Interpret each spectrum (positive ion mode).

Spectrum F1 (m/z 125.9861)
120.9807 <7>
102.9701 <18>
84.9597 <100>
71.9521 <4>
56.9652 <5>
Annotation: Likely calcium adduct ion: CaC3H4NO2+. RT = 6.5 min

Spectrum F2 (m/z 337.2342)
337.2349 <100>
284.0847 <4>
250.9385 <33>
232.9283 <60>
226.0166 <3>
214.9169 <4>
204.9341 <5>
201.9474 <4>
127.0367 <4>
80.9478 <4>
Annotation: Best ion formula, uncertain: C18H34NaO4+. Another ion of the same compound would help confirm this. RT = 6.5 min

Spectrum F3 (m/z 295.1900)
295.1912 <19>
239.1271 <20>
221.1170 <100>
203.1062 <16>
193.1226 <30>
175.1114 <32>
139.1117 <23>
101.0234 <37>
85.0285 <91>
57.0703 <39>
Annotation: Ion C17H27O4+, likely [M+H]+ of C17H26O4; structure open. RT = 6.5 min.
Assigned peaks: 57.0703 C4H9+; 85.0285 C4H5O2+; 101.0234 C4H5O3+; 139.1117 C9H15O+; 175.1114 C12H15O+; 193.1226 C12H17O2+; 221.1170 C13H17O3+; 239.1271 C13H19O4+; 295.1912 C17H27O4+ (precursor)

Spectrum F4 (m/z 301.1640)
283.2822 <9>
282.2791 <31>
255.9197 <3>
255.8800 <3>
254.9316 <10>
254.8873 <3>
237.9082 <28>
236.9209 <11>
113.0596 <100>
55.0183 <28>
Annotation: Best ion formula, uncertain: C15H25O6+. Another ion of the same compound would help confirm this. RT = 6.4 min.
Assigned peaks: 55.0183 C3H3O+; 113.0596 C6H9O2+

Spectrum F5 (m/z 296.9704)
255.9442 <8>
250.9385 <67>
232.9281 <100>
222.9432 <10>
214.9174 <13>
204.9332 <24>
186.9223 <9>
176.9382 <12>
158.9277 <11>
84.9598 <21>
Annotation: Likely inorganic or metal-containing ion. RT = 6.3 min

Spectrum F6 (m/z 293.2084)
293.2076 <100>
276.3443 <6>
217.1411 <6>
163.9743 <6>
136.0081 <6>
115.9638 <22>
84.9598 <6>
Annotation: Best ion formula, uncertain: C16H30NaO3+. Another ion of the same compound would help confirm this. RT = 6.6 min

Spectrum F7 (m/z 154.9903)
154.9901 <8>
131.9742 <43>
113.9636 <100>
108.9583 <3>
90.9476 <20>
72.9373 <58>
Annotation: Likely inorganic or metal-containing ion. RT = 6.4 min

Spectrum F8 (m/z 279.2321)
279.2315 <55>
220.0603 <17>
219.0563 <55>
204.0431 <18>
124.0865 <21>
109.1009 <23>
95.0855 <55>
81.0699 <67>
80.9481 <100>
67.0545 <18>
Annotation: Composition C18H31O2+; not identified further. This scan alone may not settle the call. RT = 6.1 min

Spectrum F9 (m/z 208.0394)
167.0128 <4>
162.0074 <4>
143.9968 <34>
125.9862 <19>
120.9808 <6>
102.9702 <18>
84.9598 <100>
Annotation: Likely calcium adduct ion: CaC7H10N3O2+. RT = 6.4 min

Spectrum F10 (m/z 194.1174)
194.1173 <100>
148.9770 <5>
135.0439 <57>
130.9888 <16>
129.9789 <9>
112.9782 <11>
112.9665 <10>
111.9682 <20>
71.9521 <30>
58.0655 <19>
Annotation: Ion C11H16NO2+, likely [M]+ of C11H16NO2; structure open. RT = 6.1 min

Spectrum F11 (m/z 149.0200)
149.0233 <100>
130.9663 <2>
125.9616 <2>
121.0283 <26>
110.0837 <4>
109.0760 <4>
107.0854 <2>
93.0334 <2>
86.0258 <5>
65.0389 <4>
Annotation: No annotation. RT = 6.1 min

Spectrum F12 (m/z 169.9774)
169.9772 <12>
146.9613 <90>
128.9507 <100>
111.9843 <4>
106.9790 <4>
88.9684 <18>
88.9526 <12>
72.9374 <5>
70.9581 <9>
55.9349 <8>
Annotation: Likely inorganic or metal-containing ion. RT = 6.3 min

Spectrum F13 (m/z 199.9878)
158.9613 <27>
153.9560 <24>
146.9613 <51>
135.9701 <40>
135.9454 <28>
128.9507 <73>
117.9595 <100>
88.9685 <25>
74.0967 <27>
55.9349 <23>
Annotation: Likely inorganic or metal-containing ion. RT = 6.4 min

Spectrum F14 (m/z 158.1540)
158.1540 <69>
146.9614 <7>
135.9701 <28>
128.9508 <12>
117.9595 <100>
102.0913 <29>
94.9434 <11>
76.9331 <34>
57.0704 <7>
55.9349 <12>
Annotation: Ion C9H20NO+, likely [M+H]+ of C9H19NO; structure open. Some main peaks are unassigned, so the spectrum may be mixed. RT = 6.3 min

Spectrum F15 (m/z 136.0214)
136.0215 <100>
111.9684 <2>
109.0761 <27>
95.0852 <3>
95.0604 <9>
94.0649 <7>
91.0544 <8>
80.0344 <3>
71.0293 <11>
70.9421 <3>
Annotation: Unknown. RT = 6.5 min

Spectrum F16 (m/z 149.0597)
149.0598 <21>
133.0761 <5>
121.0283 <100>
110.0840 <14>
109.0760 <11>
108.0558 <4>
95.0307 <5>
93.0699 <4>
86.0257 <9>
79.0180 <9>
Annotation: Ion C9H9O2+, likely [M+H]+ of C9H8O2; structure open. RT = 6.6 min.
Candidates for C9H8O2 [M+H]+, with the chance of each: 3-ethenyl-3H-1,2-benzodioxole, C=CC1OOc2ccccc21, p=0.05; 4-Chromanone, O=C1CCOc2ccccc21, p=0.03; 2-(4-hydroxyphenyl)prop-2-enal, C=C(C=O)c1ccc(O)cc1, p=0.03; not listed, p=0.89
Assigned peaks: 79.0180 C5H3O+; 93.0699 C7H9+; 121.0283 C7H5O2+; 149.0598 C9H9O2+ (precursor)

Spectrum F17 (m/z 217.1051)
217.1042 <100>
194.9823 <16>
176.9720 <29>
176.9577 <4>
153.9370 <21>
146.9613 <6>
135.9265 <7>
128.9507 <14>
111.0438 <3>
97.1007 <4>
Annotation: Likely inorganic or metal-containing ion. RT = 6.1 min

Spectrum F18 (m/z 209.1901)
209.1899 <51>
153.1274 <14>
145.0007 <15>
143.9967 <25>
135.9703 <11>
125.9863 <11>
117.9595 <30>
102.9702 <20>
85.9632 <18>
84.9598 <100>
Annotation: Best ion formula, uncertain: C14H25O+. Some main peaks are unassigned, so the spectrum may be mixed. RT = 6.4 min

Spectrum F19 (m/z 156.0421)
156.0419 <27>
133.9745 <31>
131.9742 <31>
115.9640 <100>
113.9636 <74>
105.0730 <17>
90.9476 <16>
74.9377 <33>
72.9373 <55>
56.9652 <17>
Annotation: Likely inorganic or metal-containing ion. This scan alone may not settle the call. RT = 6.1 min

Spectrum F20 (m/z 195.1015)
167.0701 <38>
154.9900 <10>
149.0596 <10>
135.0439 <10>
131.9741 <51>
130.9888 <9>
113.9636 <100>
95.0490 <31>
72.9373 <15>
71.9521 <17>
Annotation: Ion C11H15O3+, likely [M+H]+ of C11H14O3; structure open. Some main peaks are unassigned, so the spectrum may be mixed. RT = 6.6 min

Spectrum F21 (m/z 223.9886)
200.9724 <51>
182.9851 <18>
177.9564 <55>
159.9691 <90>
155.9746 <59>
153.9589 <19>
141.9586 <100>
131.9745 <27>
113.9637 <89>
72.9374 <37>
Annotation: Likely inorganic or metal-containing ion. RT = 6.4 min

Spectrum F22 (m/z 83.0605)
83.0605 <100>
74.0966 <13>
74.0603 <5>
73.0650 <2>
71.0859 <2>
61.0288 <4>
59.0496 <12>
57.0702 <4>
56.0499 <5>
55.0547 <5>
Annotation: Best ion formula, uncertain: C4H7N2+. RT = 6.3 min

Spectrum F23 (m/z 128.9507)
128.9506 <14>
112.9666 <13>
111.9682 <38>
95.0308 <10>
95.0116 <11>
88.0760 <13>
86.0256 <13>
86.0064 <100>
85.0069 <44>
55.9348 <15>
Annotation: Best ion formula, uncertain: C2H3Cl2O2+. The call may need more than this one scan. Some main peaks are unassigned, so the spectrum may be mixed. RT = 6.5 min

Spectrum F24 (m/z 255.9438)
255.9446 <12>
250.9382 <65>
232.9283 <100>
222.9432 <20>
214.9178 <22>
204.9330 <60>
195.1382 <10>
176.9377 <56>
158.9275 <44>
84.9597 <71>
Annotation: Likely inorganic or metal-containing ion. RT = 6.5 min

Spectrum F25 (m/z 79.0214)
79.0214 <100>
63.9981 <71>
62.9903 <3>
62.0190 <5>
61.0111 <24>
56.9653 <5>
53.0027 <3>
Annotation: Likely Dimethyl sulfoxide, C[S+](C)[O-] (C2H6OS, [M+H]+). This scan alone may not settle the call. RT = 6.4 min.
Candidates for C2H6OS [M+H]+, with the chance of each: Dimethyl sulfoxide, C[S+](C)[O-], p=0.83; not listed, p=0.17
Assigned peaks: 61.0111 C2H5S+; 62.9903 CH3OS+; 79.0214 C2H7OS+ (precursor)

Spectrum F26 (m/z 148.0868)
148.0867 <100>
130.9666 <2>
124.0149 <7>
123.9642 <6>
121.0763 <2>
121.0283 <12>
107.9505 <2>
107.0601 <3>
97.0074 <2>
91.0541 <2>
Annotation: Composition C8H10N3+; not identified further. This scan alone may not settle the call. RT = 6.2 min

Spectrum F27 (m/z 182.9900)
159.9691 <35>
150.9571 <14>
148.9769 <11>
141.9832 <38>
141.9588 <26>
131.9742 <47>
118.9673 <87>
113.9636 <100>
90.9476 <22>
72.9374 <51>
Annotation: Likely inorganic or metal-containing ion. RT = 6.2 min

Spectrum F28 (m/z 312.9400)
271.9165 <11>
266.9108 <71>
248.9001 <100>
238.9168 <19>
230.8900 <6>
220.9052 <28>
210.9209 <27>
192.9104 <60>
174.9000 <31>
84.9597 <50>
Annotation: Likely inorganic or metal-containing ion. RT = 6.2 min

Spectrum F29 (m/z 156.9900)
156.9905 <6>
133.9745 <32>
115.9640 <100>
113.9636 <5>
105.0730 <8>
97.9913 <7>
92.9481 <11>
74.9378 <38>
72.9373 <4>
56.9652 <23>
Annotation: Likely inorganic or metal-containing ion. RT = 6.1 min

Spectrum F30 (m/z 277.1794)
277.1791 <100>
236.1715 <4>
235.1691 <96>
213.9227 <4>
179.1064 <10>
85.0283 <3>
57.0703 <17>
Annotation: [M+H]+ of C17H24O3; a weak lead is (2,6-ditert-butyl-4-formylphenyl) acetate, CC(=O)Oc1c(C(C)(C)C)cc(C=O)cc1C(C)(C)C or something close to it. RT = 6.2 min.
Candidates for C17H24O3 [M+H]+, with the chance of each: (2,6-ditert-butyl-4-formylphenyl) acetate, CC(=O)Oc1c(C(C)(C)C)cc(C=O)cc1C(C)(C)C, p=0.21; (2,4-ditert-butyl-6-formylphenyl) acetate, CC(=O)Oc1c(C=O)cc(C(C)(C)C)cc1C(C)(C)C, p=0.05; (3,6-ditert-butyl-2-formylphenyl) acetate, CC(=O)Oc1c(C(C)(C)C)ccc(C(C)(C)C)c1C=O, p=0.03; CC(=O)OC=C1C=C(C(C)(C)C)C(=O)C(C(C)(C)C)=C1, p=0.03; not listed, p=0.68
Assigned peaks: 57.0703 C4H9+; 179.1064 C11H15O2+; 235.1691 C15H23O2+; 277.1791 C17H25O3+ (precursor)

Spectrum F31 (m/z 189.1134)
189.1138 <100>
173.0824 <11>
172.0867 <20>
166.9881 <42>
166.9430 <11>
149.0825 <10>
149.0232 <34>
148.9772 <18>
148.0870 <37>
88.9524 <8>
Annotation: Composition C10H13N4+; not identified further. This scan alone may not settle the call. RT = 6.5 min

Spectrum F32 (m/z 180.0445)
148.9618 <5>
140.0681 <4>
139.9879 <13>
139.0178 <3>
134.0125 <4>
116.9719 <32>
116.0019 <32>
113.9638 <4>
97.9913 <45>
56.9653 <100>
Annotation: Likely calcium adduct ion: CaC6H10N3O+. RT = 6.3 min

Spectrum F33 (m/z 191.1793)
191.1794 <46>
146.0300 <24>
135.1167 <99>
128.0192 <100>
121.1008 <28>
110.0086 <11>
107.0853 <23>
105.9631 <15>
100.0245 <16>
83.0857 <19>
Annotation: Best ion formula, uncertain: C14H23+. RT = 6.4 min.
Assigned peaks: 83.0857 C6H11+; 107.0853 C8H11+; 121.1008 C9H13+; 135.1167 C10H15+; 191.1794 C14H23+ (precursor)

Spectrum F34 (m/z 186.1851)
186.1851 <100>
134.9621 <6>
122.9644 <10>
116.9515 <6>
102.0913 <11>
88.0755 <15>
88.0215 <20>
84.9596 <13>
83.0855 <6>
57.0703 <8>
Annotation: Ion C11H24NO+, likely [M+H]+ of C11H23NO; structure open. RT = 6.5 min

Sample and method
Source given for the study: food fermentation metagenome
Mass spectrometer: Q Exactive
Study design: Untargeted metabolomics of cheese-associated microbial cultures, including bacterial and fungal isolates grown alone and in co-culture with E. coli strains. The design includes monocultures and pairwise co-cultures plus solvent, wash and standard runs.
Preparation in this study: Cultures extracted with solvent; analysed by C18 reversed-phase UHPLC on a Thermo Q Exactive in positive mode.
Method: C18 RP-UHPLC positive, Q Exactive
Title: cheese cultures - Jan 2018
